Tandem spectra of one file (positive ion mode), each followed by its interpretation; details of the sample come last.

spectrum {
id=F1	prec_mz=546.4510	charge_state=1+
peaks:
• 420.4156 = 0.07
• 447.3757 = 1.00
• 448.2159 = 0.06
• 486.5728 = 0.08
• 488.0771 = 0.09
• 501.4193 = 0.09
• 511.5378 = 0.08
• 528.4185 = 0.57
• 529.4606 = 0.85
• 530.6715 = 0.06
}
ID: Best ion formula, uncertain: C34H60NO4+. This scan alone may not settle the call. Much of the strong signal is not assigned to this ion. RT = 2811 s

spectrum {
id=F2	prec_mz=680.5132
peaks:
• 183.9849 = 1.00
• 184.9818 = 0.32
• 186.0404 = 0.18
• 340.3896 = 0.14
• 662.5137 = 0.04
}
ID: Likely inorganic or metal-containing ion. Confidence 0.65. RT = 2773 s

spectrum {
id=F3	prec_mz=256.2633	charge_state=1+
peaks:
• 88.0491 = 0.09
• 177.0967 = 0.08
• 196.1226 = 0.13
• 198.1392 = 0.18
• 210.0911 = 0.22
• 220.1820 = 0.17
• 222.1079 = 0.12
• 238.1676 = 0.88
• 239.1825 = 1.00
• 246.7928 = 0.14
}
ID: Best ion formula, uncertain: C16H34NO+. Much of the strong signal is not assigned to this ion. RT = 2886 s

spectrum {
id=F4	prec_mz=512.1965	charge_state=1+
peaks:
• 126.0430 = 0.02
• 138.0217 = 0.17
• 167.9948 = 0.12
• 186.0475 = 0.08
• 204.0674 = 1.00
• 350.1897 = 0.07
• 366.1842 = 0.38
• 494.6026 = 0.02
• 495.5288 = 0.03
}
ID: Composition C20H34NO14+; not identified further. This scan alone may not settle the call. RT = 2807 s

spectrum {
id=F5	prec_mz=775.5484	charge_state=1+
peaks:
• 183.9971 = 0.06
• 339.2368 = 1.00 <C16H35O7+>
• 392.3564 = 0.22
• 393.3212 = 0.21 <C21H45O6+>
• 576.6265 = 0.23
• 590.6843 = 0.12
• 603.6205 = 0.06
• 634.6523 = 0.09
• 717.5065 = 0.14 <C39H74O9P+ loss of C3H6O>
• 757.5939 = 0.44
}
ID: Best ion formula, uncertain: C42H80O10P+. This scan alone may not settle the call. Confidence 0.72. RT = 2870 s

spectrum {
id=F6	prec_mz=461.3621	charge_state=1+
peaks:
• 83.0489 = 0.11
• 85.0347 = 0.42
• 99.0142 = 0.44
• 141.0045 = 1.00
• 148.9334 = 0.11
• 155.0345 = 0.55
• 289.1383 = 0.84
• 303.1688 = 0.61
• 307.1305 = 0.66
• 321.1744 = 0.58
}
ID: Best ion formula, uncertain: C29H49O4+. This ion alone may not settle the call. Much of the strong signal is not assigned to this ion. RT = 2882 s

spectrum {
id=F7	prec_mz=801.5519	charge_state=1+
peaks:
• 203.0653 = 0.06 <C7H11N2O5+>
• 219.1097 = 1.00
• 728.3907 = 0.06
• 741.5322 = 0.08 <C46H69N4O4+ loss of C2H4O2>
• 742.5146 = 0.13 <C46H68N3O5+ loss of C2H5NO>
• 782.9671 = 0.03
• 783.8634 = 0.07
• 784.5951 = 0.18
}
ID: Ion C48H73N4O6+, likely [M+NH4]+ of C48H69N3O6; structure open. This ion alone may not settle the call. Confidence 0.72. RT = 2838 s

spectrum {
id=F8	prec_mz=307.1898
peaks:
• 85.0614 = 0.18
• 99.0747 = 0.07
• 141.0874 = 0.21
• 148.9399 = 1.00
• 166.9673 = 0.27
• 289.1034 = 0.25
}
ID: Composition C18H27O4+; not identified further. This scan alone may not settle the call. Much of the strong signal is not assigned to this ion. RT = 2774 s

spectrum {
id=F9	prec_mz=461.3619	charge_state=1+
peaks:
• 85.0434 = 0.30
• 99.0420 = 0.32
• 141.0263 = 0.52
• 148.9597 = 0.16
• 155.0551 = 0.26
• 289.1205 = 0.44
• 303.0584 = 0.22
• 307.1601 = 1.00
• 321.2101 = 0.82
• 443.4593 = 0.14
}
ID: Composition C29H49O4+; not identified further. This scan alone may not settle the call. Much of the strong signal is not assigned to this ion. RT = 2823 s

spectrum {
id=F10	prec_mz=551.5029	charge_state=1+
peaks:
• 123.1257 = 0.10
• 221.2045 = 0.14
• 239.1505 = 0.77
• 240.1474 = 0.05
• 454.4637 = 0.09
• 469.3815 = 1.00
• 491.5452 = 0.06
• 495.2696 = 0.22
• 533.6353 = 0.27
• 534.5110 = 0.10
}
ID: Composition C35H67O4+; not identified further. This scan alone may not settle the call. Much of the strong signal is not assigned to this ion. RT = 2833 s

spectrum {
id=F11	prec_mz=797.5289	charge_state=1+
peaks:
• 120.9660 = 0.28
• 195.0029 = 0.06 <C3H9NaO6P+>
• 339.2892 = 1.00 <C21H39O3+>
• 361.2712 = 0.12 <C21H38NaO3+>
• 441.2379 = 0.03
• 459.2481 = 0.67 <C21H41NaO7P+>
}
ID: Best ion formula, uncertain: C42H79NaO10P+. RT = 2777 s

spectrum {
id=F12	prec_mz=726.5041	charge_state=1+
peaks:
• 146.9818 = 1.00 <C2H5NaO4P+>
• 184.0733 = 0.11
• 211.2054 = 0.02
• 237.2216 = 0.02
• 413.2059 = 0.03
• 439.2207 = 0.04
• 521.4565 = 0.50 <C33H61O4+>
• 543.4381 = 0.76 <C33H60NaO4+>
• 667.4302 = 0.27 <C35H65NaO8P+ loss of C3H9N>
• 726.5037 = 0.09 <C38H74NNaO8P+ precursor>
}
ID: Ion C38H74NNaO8P+, likely [M+Na]+ of C38H74NO8P; structure open. Class: Glycerophospholipids. Confidence 0.87. RT = 2831 s

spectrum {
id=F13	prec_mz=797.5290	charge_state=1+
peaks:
• 120.9661 = 0.26
• 184.0734 = 0.06
• 195.0029 = 0.09 <C3H9NaO6P+>
• 339.2892 = 1.00 <C21H39O3+>
• 361.2712 = 0.12 <C21H38NaO3+>
• 441.2376 = 0.06 <C21H39NaO6P+>
• 459.2482 = 0.99 <C21H41NaO7P+>
}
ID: Best ion formula, uncertain: C42H79NaO10P+. RT = 2840 s

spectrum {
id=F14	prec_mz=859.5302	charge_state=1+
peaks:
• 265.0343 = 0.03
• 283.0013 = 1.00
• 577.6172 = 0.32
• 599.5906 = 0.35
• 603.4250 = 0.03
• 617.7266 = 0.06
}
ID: Tentatively the lipid PI 34:1 (C43H81O13P, [M+Na]+). This scan alone may not settle the call. Confidence 0.67. RT = 2879 s

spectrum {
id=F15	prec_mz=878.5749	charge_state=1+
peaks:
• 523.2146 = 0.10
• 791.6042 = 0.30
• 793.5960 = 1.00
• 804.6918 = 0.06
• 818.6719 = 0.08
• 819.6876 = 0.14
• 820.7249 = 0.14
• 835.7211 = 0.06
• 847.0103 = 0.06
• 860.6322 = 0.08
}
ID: Best ion formula, uncertain: C45H85NO13P+. This ion alone may not settle the call. RT = 2816 s

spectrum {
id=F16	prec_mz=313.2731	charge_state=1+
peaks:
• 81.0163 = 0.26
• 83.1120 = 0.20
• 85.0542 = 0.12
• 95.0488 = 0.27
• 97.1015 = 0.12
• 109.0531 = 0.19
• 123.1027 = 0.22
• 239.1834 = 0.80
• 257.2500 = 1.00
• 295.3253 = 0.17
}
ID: Composition C19H37O3+; not identified further. This scan alone may not settle the call. RT = 2824 s

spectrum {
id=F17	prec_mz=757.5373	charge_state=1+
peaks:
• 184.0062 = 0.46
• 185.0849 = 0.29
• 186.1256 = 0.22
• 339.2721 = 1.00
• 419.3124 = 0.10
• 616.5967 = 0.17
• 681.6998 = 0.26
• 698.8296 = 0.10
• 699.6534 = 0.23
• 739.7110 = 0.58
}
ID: Best ion formula, uncertain: C42H78O9P+. This scan alone may not settle the call. Much of the strong signal is not assigned to this ion. RT = 2885 s

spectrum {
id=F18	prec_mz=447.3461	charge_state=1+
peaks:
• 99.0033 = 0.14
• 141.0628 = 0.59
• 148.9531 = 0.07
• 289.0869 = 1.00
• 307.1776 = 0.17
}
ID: Best ion formula, uncertain: C28H47O4+. This scan alone may not settle the call. Much of the strong signal is not assigned to this ion. RT = 2837 s

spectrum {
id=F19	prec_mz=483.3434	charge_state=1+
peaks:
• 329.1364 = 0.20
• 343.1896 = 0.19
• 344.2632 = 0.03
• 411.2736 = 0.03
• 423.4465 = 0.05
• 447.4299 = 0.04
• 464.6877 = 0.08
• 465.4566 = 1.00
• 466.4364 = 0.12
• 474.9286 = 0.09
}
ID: Composition C29H48NaO4+; not identified further. This scan alone may not settle the call. RT = 2842 s

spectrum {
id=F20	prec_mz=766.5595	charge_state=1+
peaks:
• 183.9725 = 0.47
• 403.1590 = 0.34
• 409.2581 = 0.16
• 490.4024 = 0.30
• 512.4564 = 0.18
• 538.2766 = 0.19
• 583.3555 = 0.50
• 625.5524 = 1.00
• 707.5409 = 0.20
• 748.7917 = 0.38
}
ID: Best ion formula, uncertain: C40H81NO10P+. This scan alone may not settle the call. RT = 2825 s

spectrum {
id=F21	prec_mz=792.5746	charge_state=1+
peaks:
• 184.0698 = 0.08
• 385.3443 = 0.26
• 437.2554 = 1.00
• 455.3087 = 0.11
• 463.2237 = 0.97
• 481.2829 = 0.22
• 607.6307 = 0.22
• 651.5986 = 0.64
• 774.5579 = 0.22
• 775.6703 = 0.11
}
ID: Composition C42H83NO10P+; not identified further. This scan alone may not settle the call. RT = 2829 s

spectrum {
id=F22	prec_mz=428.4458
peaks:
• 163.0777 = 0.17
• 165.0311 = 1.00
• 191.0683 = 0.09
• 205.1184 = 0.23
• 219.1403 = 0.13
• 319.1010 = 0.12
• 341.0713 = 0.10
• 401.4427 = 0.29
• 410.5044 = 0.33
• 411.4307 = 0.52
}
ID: Composition C27H58NO2+; not identified further. This scan alone may not settle the call. Much of the strong signal is not assigned to this ion. RT = 2779 s

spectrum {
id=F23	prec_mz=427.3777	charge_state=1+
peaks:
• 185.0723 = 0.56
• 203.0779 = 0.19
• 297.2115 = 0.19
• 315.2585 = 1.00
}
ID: Composition C26H51O4+; not identified further. This scan alone may not settle the call. Much of the strong signal is not assigned to this ion. RT = 2857 s

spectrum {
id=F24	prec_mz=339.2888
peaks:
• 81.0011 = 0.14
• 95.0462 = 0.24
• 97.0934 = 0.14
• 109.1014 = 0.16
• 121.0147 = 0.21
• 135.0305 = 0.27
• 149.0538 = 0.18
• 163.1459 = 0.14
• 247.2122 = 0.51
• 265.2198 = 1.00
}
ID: Best ion formula, uncertain: C21H39O3+. Much of the strong signal is not assigned to this ion. RT = 2883 s

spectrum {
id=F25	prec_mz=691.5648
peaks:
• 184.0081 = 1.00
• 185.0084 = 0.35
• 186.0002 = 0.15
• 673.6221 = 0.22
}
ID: Likely inorganic or metal-containing ion. This scan alone may not settle the call. Confidence 0.78. RT = 2877 s

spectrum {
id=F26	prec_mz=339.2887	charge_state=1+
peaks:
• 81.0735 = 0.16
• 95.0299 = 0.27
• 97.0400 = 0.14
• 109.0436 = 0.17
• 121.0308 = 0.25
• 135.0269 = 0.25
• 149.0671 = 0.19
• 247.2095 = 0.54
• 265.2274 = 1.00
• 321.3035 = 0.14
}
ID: Composition C21H39O3+; not identified further. This scan alone may not settle the call. Much of the strong signal is not assigned to this ion. RT = 2820 s

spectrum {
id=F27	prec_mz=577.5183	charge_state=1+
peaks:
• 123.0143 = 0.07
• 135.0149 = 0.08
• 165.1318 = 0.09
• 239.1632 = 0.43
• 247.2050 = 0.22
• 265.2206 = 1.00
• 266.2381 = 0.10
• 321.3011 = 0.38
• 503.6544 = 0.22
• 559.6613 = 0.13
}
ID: Best ion formula, uncertain: C37H69O4+. RT = 2846 s

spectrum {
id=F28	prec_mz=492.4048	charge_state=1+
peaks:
• 143.9913 = 0.08
• 149.0234 = 1.00 <C8H5O3+>
• 159.8087 = 0.08
• 195.1407 = 0.15
• 221.8404 = 0.08
• 256.2354 = 0.08
• 256.3000 = 1.00 <C17H38N+>
• 418.3688 = 0.24 <C27H48NO2+ loss of C3H6O2>
• 446.4368 = 0.25
• 474.4286 = 0.37
}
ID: Best ion formula, uncertain: C30H54NO4+. This scan alone may not settle the call. Confidence 0.84. RT = 2866 s

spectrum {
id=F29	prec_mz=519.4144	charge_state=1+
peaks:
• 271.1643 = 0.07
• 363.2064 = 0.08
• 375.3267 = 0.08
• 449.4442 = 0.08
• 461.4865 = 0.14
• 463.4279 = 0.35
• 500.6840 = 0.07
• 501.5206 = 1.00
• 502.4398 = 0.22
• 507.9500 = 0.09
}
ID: Best ion formula, uncertain: C31H55N2O4+. This scan alone may not settle the call. Much of the strong signal is not assigned to this ion. RT = 2840 s

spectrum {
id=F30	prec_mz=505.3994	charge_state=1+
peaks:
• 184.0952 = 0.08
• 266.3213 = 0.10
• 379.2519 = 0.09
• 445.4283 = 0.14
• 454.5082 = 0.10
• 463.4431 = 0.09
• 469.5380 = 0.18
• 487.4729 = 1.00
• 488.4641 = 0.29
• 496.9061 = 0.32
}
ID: Best ion formula, uncertain: C30H53N2O4+. This scan alone may not settle the call. RT = 2861 s

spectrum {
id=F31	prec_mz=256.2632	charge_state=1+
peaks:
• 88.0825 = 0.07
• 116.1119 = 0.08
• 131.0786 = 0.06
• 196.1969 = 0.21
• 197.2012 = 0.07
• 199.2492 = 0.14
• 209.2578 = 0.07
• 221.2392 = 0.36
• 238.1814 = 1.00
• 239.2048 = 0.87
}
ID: Best ion formula, uncertain: C16H34NO+. Much of the strong signal is not assigned to this ion. RT = 2817 s

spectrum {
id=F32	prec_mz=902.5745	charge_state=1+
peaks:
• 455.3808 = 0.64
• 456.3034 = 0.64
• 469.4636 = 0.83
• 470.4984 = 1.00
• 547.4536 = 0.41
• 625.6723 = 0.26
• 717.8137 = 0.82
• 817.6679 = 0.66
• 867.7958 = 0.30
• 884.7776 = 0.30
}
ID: Best ion formula, uncertain: C47H85NO13P+. RT = 2834 s

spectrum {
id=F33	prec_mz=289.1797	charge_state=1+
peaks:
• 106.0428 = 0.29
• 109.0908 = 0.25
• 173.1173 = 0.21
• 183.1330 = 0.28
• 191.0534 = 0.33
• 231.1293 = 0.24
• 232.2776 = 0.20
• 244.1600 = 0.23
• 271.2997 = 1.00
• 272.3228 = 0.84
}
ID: Best ion formula, uncertain: C18H25O3+. This scan alone may not settle the call. Much of the strong signal is not assigned to this ion. RT = 2836 s

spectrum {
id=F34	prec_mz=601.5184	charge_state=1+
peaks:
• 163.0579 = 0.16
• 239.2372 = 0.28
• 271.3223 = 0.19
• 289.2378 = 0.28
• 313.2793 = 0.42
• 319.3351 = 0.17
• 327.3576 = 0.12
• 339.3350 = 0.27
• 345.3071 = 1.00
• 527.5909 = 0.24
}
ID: Best ion formula, uncertain: C39H69O4+. Much of the strong signal is not assigned to this ion. RT = 2805 s

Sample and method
Source: Homo sapiens
Instrument: LTQ Orbitrap Velos
Study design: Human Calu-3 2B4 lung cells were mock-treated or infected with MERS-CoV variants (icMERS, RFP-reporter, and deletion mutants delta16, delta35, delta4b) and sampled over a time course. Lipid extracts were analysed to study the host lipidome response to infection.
Sample metadata: material: Calu-3 2B4 cells; treatment: MERS-CoV delta35 mutant infection; time: 12 hours; method: lipidomics, positive mode
Study: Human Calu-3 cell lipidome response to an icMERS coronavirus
